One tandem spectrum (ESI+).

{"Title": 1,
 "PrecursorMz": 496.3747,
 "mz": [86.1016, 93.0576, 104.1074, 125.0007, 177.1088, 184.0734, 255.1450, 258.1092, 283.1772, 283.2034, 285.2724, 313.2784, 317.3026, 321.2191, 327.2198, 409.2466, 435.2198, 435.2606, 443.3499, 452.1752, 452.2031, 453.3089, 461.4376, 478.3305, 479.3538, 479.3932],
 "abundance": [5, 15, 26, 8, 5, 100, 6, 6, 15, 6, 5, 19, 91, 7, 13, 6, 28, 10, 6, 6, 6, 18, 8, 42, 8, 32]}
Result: C25H55NO6P+; most likely C25H54NO6P as [M+H]+. No structure assigned. RT = 2.4 min

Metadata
Sample origin: Mus musculus
Health: control
Material: sciatic nerve
Enos background: +/+
Genotype: db/m
Project: Metabolomics Workbench ST000672 - GNPS - Diabetic Microvascular Plasma/Tissue Comparison (part II)
Accession: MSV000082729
